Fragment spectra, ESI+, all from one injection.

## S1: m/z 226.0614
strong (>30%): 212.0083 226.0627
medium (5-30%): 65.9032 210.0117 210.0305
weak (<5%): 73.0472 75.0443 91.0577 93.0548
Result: Not annotated. RT = 0.2 min

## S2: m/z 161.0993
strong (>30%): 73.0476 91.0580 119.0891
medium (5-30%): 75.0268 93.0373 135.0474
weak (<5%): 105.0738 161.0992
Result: No confident match or formula. RT = 0.1 min

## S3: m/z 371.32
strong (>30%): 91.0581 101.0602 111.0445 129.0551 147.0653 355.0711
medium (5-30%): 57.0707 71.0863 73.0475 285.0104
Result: No annotation. RT = 0.1 min

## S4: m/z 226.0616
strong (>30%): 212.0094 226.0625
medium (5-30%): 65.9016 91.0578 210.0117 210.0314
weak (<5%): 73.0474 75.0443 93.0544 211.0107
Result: Not annotated. RT = 0.0 min

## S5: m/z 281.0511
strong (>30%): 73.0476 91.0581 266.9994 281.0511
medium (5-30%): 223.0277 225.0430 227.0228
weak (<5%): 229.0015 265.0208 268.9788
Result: Likely siloxane background ion. (p = 0.95). RT = 0.1 min

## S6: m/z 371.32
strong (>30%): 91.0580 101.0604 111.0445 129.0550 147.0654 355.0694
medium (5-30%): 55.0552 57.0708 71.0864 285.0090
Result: No confident match or formula. RT = 0.1 min

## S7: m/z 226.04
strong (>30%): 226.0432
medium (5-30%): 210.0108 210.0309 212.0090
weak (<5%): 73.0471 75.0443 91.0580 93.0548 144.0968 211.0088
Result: Unassigned. RT = 0.1 min

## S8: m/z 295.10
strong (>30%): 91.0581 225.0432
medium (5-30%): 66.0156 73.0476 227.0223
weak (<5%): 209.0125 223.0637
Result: Likely siloxane background ion. (p = 0.95). RT = 0.1 min

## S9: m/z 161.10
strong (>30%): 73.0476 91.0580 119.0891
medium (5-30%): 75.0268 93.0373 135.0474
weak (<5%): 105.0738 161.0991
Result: Unknown. RT = 0.2 min

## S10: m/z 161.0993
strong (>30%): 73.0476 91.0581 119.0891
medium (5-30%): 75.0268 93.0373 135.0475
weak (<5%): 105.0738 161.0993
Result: No annotation. RT = 0.2 min

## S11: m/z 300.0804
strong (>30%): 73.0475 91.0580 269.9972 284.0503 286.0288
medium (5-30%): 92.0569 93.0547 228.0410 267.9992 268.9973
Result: Unknown. RT = 0.1 min

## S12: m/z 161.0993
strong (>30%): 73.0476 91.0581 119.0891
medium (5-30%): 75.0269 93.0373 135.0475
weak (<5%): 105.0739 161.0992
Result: Unassigned. RT = 0.1 min

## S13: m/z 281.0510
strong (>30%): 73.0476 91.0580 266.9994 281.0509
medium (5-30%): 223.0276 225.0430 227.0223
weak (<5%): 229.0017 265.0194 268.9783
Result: Likely siloxane background ion. (p = 0.95). RT = 0.0 min

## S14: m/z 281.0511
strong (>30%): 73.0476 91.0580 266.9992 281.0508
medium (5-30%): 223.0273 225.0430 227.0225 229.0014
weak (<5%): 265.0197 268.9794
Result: Likely siloxane background ion. (p = 0.95). RT = 0.2 min

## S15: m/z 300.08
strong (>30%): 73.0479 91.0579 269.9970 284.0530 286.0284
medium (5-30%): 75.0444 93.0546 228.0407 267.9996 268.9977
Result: Unassigned. RT = 0.1 min

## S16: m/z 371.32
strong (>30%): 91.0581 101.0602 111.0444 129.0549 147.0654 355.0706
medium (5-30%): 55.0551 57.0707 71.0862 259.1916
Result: Unknown. RT = 0.1 min

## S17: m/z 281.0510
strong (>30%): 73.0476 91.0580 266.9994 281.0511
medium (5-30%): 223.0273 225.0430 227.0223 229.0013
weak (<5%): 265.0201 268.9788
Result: Likely siloxane background ion. (p = 0.95). RT = 0.2 min

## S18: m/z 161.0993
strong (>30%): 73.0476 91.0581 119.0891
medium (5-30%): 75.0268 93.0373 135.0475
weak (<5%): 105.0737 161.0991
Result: No annotation. RT = 0.0 min

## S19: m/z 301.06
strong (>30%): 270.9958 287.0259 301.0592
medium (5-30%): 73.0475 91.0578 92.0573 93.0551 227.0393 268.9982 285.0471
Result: Likely inorganic or metal-containing ion. This scan alone may not settle the call. (p = 0.78). RT = 0.2 min

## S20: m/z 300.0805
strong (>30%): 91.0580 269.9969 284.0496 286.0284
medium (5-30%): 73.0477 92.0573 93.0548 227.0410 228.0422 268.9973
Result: No annotation. RT = 0.2 min

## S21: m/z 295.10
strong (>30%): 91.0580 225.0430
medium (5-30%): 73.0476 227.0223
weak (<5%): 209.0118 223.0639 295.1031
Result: Likely siloxane background ion. (p = 0.95). RT = 0.0 min

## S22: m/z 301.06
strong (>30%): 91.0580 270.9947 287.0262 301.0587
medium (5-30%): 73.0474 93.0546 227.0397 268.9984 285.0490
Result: Likely inorganic or metal-containing ion. This scan alone may not settle the call. (p = 0.78). RT = 0.2 min

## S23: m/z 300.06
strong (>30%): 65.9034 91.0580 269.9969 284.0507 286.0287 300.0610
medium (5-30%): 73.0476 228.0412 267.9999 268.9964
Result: No annotation. RT = 0.1 min

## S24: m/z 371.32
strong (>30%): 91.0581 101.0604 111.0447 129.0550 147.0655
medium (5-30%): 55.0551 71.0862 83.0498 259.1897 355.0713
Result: Unassigned. RT = 0.2 min

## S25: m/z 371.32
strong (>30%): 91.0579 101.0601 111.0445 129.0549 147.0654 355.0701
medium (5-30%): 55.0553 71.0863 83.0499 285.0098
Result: No confident match or formula. RT = 0.0 min

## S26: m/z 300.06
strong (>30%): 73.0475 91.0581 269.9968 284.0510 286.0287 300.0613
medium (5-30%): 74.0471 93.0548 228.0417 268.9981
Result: No confident match or formula. RT = 0.0 min

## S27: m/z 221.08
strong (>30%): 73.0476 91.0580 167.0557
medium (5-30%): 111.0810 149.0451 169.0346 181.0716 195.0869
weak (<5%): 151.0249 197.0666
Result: No annotation. RT = 0.1 min

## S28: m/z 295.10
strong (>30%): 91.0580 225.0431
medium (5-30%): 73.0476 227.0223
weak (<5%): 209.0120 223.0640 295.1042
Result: Likely siloxane background ion. (p = 0.95). RT = 0.2 min

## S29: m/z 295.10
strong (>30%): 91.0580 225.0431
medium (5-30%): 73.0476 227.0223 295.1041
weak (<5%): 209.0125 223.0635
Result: Likely siloxane background ion. (p = 0.95). RT = 0.1 min

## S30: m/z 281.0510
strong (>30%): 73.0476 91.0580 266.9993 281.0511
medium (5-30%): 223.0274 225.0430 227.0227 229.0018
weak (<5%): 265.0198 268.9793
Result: Likely siloxane background ion. (p = 0.95). RT = 0.1 min

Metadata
Source: Fusarium avenaceum
MS platform: Q Exactive Plus
Preparation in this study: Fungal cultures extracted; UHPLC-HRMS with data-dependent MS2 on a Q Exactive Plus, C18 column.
Method: UHPLC-HRMS ddMS2 C18 Q Exactive Plus
Study: environmental fungi dataset 01
Tags: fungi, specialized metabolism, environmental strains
